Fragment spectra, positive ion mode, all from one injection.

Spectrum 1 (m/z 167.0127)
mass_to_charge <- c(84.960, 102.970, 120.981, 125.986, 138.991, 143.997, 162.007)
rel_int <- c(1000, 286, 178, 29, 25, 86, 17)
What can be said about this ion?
Likely inorganic or metal-containing ion. RT 0.6 min.

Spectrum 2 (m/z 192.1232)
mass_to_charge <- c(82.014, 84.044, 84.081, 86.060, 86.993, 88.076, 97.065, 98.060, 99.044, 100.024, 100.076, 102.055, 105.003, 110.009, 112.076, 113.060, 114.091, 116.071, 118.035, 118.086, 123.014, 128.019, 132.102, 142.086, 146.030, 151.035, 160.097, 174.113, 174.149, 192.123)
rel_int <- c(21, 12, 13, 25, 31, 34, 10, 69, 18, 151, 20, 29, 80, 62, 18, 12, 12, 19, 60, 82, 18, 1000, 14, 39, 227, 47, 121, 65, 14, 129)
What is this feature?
Best ion formula, uncertain: C8H18NO4+. Much of the strong signal is not assigned to this ion. RT 0.7 min.

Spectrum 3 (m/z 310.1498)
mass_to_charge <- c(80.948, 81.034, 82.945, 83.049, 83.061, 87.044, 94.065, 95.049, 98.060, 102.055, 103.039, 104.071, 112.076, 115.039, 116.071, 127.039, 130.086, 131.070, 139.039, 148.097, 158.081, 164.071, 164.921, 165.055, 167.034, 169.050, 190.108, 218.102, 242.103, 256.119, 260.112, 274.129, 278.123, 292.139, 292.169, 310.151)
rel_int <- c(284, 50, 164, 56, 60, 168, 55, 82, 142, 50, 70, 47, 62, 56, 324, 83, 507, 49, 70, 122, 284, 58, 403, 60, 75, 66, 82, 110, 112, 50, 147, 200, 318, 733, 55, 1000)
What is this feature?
C12H24NO8+; most likely C12H23NO8 as [M+H]+. No structure assigned. RT 0.7 min.
Peak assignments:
  m/z 81.034 C5H5O+
  m/z 83.049 C5H7O+
  m/z 87.044 C4H7O2+
  m/z 94.065 C6H8N+
  m/z 95.049 C6H7O+
  m/z 98.060 C5H8NO+
  m/z 102.055 C4H8NO2+
  m/z 103.039 C4H7O3+
  m/z 104.071 C4H10NO2+
  m/z 112.076 C6H10NO+ (C6H14O7 lost)
  m/z 115.039 C5H7O3+ (C7H17NO5 lost)
  m/z 116.071 C5H10NO2+ (C7H14O6 lost)
  m/z 127.039 C6H7O3+ (C6H17NO5 lost)
  m/z 130.086 C6H12NO2+ (C6H12O6 lost)
  m/z 131.070 C6H11O3+ (C6H13NO5 lost)
  m/z 139.039 C7H7O3+ (C5H17NO5 lost)
  m/z 148.097 C6H14NO3+ (C6H10O5 lost)
  m/z 158.081 C7H12NO3+ (C5H12O5 lost)
  m/z 164.071 C9H10NO2+ (C3H14O6 lost)
  m/z 165.055 C9H9O3+ (C3H15NO5 lost)
  m/z 167.034 C8H7O4+ (C4H17NO4 lost)
  m/z 169.050 C8H9O4+ (C4H15NO4 lost)
  m/z 190.108 C8H16NO4+ (C4H8O4 lost)
  m/z 218.102 C9H16NO5+ (C3H8O3 lost)
  m/z 242.103 C11H16NO5+ (CH8O3 lost)
  m/z 256.119 C12H18NO5+ (3 H2O lost)
  m/z 274.129 C12H20NO6+ (2 H2O lost)
  m/z 278.123 C11H20NO7+ (CH4O lost)
  m/z 292.139 C12H22NO7+ (H2O lost)
  m/z 310.151 precursor

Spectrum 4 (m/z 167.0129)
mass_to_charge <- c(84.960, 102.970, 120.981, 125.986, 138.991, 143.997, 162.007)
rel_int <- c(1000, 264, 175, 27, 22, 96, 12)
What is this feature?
Likely inorganic or metal-containing ion. RT 0.7 min.

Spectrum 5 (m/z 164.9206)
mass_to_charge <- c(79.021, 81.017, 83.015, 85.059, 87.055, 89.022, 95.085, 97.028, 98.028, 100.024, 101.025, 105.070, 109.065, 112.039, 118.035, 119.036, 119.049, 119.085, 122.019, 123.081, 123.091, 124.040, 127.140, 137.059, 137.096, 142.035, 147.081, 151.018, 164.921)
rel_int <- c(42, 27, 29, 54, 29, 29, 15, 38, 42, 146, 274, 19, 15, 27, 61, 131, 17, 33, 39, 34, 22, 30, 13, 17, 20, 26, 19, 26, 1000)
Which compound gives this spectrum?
No annotation. RT 0.8 min.

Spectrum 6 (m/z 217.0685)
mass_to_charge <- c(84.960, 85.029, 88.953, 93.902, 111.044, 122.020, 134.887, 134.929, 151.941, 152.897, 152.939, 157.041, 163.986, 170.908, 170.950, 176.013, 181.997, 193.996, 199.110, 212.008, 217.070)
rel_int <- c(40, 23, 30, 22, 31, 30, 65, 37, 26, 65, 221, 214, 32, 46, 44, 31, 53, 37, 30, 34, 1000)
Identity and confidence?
Best ion formula, uncertain: C7H14NaO6+. A better scan would help confirm this. RT 0.8 min.

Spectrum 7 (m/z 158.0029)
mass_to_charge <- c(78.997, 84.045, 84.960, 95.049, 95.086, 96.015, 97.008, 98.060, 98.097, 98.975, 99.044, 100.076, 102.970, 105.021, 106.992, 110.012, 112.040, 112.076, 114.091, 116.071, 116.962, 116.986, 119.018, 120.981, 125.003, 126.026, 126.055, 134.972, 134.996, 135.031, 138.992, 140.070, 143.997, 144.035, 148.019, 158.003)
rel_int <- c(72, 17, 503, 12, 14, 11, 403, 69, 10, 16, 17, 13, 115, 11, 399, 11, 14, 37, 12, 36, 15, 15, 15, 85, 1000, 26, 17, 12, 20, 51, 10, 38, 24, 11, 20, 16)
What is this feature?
Probably not a sample metabolite as such: calcium adduct ion, CaC6H4N3+. RT 0.8 min.

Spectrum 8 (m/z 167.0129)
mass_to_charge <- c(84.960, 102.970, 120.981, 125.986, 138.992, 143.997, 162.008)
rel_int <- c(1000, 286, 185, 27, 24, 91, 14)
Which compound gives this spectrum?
Likely inorganic or metal-containing ion. RT 0.8 min.

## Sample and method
Source given for the study: environmental samples
MS platform: Q Exactive
Run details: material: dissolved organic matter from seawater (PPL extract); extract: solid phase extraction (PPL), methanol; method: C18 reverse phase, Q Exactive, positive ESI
Title: Lab ETNP 2017 and 2018
